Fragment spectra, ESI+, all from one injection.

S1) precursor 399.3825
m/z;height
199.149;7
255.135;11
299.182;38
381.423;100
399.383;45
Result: Best ion formula, uncertain: C25H51O3+. This ion alone may not settle the call. Some main peaks are unassigned, so the spectrum may be mixed. Retention 52.1 min.

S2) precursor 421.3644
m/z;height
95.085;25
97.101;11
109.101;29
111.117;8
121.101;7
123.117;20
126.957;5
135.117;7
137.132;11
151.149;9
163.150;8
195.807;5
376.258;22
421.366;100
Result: By mass alone: 137.132 C10H17+, 135.117 C10H15+, 123.117 C9H15+, 121.101 C9H13+, 111.117 C8H15+, 109.101 C8H13+, 97.101 C7H13+, 95.085 C7H11+. No confident formula. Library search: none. Retention 52.1 min.

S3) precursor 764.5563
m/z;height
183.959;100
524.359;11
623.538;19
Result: Best ion formula, uncertain: C44H79NO7P+. A better scan would help confirm this. Some main peaks are unassigned, so the spectrum may be mixed. Retention 52.6 min.

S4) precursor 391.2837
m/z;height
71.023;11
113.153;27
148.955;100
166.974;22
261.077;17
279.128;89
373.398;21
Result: Best ion formula, uncertain: C24H39O4+. A better scan would help confirm this. Some main peaks are unassigned, so the spectrum may be mixed. Retention 53.1 min.

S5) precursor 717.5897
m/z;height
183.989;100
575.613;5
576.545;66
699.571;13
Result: Best ion formula, uncertain: C40H82N2O6P+. A better scan would help confirm this. Retention 53.2 min.

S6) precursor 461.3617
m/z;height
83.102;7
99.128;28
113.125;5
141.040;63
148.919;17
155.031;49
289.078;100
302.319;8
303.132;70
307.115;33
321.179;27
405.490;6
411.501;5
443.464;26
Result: Composition C29H49O4+; not identified further. A better scan would help confirm this. Some main peaks are unassigned, so the spectrum may be mixed. Retention 53.6 min.

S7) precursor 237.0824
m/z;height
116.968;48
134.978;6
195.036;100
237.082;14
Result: Reads as calcium adduct ion (CaC8H21O3S+). Retention 53.8 min.

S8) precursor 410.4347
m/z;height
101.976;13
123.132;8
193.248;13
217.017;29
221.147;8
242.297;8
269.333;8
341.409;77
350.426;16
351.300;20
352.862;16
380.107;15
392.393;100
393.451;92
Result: Best ion formula, uncertain: C27H56NO+. A better scan would help confirm this. Some main peaks are unassigned, so the spectrum may be mixed. Retention 54.0 min.

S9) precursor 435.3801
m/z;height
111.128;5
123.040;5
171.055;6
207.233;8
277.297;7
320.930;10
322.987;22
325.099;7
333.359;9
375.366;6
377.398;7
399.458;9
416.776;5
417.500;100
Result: Best ion formula, uncertain: C26H52NaO3+. This ion alone may not settle the call. Retention 54.5 min.

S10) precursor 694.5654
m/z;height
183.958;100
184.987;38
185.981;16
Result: Reads as inorganic or metal-containing ion. Retention 54.6 min.

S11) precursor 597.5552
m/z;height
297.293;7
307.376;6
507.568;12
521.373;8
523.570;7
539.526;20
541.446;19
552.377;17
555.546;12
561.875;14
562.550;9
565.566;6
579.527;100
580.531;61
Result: Best ion formula, uncertain: C36H73N2O4+. Retention 54.9 min.

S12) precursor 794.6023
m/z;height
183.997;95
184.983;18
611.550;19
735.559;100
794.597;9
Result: Composition C46H85NO7P+; not identified further. A better scan would help confirm this. Retention 54.9 min.

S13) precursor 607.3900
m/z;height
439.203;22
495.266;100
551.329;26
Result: C38H56O4P+; most likely C38H55O4P as [M+H]+. No structure assigned. Likely class: Organic phosphoric acids and derivatives. Retention 55.2 min.
Fragment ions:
439.203 C26H32O4P+
495.266 C30H40O4P+
551.329 C34H48O4P+
Chance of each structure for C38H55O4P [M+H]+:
16% CC(C)(C)c1ccc(OP(=O)(Oc2ccc(C(C)(C)C)cc2C(C)(C)C)Oc2ccc(C(C)(C)C)cc2C(C)(C)C)cc1 (in silico)
4% (2-tert-butylphenyl) bis(2,4-ditert-butylphenyl) phosphate, CC(C)(C)c1ccc(OP(=O)(Oc2ccccc2C(C)(C)C)Oc2ccc(C(C)(C)C)cc2C(C)(C)C)c(C(C)(C)C)c1
80% none of these

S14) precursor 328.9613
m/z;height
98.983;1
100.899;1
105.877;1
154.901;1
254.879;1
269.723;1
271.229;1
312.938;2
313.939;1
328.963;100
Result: Reads as inorganic or metal-containing ion. Retention 55.6 min.

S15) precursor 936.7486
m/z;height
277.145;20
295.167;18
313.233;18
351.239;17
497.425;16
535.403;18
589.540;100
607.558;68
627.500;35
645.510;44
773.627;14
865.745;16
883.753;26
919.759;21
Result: Best ion formula, uncertain: C55H102NO10+. Likely class: Glycerolipids. A better scan would help confirm this. Retention 56.1 min.
Fragment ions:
277.145 C19H19NO+•
351.239 C20H33NO4+•
589.540 C35H73O6+
645.510 C40H69O6+
773.627 C48H85O7+
865.745 C53H101O8+

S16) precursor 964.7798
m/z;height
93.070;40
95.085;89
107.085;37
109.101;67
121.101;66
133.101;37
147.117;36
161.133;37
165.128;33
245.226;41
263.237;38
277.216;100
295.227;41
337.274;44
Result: Best ion formula, uncertain: C57H106NO10+. Retention 56.3 min.
Fragment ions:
93.070 C7H9+
95.085 C7H11+
107.085 C8H11+
109.101 C8H13+
121.101 C9H13+
133.101 C10H13+
147.117 C11H15+
161.133 C12H17+
165.128 C11H17O+
245.226 C18H29+
263.237 C18H31O+
277.216 C18H29O2+
295.227 C18H31O3+
337.274 C21H37O3+

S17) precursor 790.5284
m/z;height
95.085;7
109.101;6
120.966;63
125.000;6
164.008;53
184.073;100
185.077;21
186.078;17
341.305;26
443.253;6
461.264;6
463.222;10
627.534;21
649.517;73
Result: By mass alone: 109.101 C8H13+, 95.085 C7H11+. No confident formula. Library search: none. Retention 56.9 min.

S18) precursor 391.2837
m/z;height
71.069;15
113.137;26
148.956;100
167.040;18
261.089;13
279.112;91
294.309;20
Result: Best ion formula, uncertain: C24H39O4+. A better scan would help confirm this. Some main peaks are unassigned, so the spectrum may be mixed. Retention 57.0 min.

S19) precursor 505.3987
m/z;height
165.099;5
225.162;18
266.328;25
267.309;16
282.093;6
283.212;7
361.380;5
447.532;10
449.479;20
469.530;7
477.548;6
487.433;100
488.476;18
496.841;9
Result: Best ion formula, uncertain: C30H53N2O4+. A better scan would help confirm this. Retention 57.3 min.

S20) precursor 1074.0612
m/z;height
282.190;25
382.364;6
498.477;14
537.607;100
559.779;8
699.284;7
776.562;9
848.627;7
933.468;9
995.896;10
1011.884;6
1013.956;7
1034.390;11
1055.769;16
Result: Best ion formula, uncertain: C68H137N4O4+. This ion alone may not settle the call. Some main peaks are unassigned, so the spectrum may be mixed. Retention 57.5 min.

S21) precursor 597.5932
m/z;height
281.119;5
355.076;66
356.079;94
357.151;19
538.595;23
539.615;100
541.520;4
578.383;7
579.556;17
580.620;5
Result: Reads as siloxane background ion. A better scan would help confirm this. Retention 57.5 min.

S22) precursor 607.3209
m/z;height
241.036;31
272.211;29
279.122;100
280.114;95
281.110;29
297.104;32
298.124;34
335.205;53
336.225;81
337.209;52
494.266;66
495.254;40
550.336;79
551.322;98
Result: Best ion formula, uncertain: C33H51O6P2+. The selected precursor is its M+2 isotope peak. Retention 57.7 min.

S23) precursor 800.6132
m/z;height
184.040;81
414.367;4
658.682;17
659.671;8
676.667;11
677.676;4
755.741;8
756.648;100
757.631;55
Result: Best ion formula, uncertain: C45H87NO8P+. A better scan would help confirm this. Some main peaks are unassigned, so the spectrum may be mixed. Retention 57.7 min.

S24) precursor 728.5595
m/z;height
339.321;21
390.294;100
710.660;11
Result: Best ion formula, uncertain: C41H79NO7P+. A better scan would help confirm this. Retention 57.9 min.

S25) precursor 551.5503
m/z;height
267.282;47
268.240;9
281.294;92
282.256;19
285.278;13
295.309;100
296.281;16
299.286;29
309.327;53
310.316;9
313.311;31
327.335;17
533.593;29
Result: Composition C35H71N2O2+; not identified further. A better scan would help confirm this. Retention 58.4 min.

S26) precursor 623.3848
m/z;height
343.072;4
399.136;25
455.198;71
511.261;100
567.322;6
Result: Candidate ion formulas, none certain: C38H56O5P+ (score 0.37, explains 100%). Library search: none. Retention 58.5 min.

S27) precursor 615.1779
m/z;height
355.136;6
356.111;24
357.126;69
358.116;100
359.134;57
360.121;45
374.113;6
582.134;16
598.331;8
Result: Candidate ion formulas, none certain: C27H32N2NaO13+ (score 0.16, explains 87%). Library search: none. Retention 58.7 min.

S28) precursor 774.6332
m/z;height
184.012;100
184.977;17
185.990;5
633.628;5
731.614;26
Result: Best ion formula, uncertain: C44H89NO7P+. A better scan would help confirm this. Retention 58.9 min.

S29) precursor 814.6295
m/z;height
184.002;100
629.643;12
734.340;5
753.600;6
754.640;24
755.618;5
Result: C46H89NO8P+; most likely C46H88NO8P as [M+H]+. No structure assigned. Likely class: Glycerophospholipids. A better scan would help confirm this. Retention 59.0 min.

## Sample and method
Species: Homo sapiens
Mass spectrometer: LTQ Orbitrap Velos
Study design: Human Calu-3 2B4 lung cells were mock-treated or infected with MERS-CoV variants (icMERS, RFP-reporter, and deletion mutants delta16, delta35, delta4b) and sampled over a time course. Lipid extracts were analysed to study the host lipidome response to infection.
Material: Calu-3 2B4 cells
Method: lipidomics, positive mode
Treatment: MERS-CoV expressing RFP infection
Time: 18 hours
Title: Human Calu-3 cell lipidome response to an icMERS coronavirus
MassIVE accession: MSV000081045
